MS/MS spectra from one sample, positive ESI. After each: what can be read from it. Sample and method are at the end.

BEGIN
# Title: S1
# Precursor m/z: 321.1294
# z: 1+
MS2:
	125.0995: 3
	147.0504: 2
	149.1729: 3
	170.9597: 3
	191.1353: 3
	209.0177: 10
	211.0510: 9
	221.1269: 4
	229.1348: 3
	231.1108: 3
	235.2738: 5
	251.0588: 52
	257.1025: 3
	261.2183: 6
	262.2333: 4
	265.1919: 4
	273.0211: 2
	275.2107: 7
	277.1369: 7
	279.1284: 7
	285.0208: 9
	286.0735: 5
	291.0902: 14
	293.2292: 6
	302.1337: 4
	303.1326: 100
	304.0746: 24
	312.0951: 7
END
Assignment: Ion formula probably C15H22NaO6+. This scan alone may not settle the call. Much of the strong signal is not assigned to this ion. Elutes at 5.1 min.

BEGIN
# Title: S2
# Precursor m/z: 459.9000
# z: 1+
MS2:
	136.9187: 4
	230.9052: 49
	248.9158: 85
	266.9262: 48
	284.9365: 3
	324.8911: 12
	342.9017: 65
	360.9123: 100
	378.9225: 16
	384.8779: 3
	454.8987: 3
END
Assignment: Reads as inorganic or metal-containing ion. Elutes at 5.2 min.

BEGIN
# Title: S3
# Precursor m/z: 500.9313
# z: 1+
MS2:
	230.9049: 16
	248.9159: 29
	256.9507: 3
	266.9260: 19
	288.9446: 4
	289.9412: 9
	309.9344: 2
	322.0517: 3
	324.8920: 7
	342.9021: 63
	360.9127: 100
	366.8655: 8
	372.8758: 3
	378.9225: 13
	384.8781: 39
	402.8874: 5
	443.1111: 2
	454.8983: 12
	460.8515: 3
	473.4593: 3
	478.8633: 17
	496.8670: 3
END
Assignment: Reads as inorganic or metal-containing ion. Elutes at 5.2 min.

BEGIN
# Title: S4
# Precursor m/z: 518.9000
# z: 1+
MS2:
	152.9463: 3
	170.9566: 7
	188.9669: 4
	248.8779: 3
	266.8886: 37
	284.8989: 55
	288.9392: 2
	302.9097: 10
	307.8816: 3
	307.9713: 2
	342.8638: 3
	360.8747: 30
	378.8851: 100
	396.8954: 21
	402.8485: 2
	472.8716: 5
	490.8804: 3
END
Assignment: Reads as inorganic or metal-containing ion. Elutes at 5.2 min.

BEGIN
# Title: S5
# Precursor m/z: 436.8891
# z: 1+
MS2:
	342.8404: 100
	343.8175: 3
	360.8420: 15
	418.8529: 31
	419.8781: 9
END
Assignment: Reads as inorganic or metal-containing ion. Elutes at 5.2 min.

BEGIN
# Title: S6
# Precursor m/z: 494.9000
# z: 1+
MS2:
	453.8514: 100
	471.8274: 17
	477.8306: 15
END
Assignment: Reads as inorganic or metal-containing ion. This scan alone may not settle the call. Elutes at 5.3 min.

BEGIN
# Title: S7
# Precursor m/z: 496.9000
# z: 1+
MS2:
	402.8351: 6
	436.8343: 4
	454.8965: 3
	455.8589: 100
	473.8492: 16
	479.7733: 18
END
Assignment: Reads as inorganic or metal-containing ion. This scan alone may not settle the call. Elutes at 5.3 min.

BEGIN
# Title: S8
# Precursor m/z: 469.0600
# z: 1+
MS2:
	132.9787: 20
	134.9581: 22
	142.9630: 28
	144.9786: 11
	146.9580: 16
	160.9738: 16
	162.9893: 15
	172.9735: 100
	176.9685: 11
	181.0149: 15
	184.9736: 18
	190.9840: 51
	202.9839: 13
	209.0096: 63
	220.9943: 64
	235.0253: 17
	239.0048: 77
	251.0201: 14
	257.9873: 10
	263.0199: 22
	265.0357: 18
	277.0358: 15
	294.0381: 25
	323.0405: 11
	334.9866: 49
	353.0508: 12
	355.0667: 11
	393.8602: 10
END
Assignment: Reads as metal adduct ion. Elutes at 5.3 min.

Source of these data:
Species: Homo sapiens
Acquired on: LTQ Orbitrap Velos
Study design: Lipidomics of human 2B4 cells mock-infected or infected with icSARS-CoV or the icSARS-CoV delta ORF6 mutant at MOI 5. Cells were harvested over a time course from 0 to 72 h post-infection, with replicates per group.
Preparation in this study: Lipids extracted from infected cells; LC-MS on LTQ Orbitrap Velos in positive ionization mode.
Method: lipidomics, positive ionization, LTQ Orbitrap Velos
Treatment: mock infection
Time: 24 h post-infection
Material: cells
Dose: MOI 5
Strain: 2B4
Data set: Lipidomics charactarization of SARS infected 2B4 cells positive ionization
Tags: proteomics
